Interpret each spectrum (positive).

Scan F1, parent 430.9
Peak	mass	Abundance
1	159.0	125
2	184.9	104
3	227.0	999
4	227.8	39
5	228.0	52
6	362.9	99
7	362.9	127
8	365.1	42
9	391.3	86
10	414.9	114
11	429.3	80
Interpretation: Likely inorganic or metal-containing ion. Retention 8.8 min.

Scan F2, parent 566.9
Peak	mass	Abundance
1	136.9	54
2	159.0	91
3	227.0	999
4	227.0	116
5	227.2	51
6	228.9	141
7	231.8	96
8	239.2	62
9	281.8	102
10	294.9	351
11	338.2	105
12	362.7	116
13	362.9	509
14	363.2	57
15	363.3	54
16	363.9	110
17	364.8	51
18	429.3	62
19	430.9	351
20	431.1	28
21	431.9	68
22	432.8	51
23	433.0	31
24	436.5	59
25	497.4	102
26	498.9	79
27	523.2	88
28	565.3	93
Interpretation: Likely inorganic or metal-containing ion. Retention 9.1 min.

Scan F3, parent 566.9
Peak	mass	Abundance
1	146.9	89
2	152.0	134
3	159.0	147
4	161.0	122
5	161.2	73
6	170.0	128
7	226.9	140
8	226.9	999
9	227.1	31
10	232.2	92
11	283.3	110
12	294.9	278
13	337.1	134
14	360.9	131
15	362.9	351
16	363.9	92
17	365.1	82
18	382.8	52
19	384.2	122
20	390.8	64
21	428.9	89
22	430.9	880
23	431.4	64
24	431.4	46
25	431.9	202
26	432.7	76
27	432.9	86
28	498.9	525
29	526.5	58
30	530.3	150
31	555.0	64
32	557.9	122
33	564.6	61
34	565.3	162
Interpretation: Likely inorganic or metal-containing ion. Retention 9.3 min.

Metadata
Organism listed for the study: Homo sapiens
Instrument: maXis
Preparation in this study: Moist swabs (50% ethanol), extracted in ethanol-water (1:1); reverse-phase C18 LC, ESI positive, Bruker maXis Impact MS/MS.
Title: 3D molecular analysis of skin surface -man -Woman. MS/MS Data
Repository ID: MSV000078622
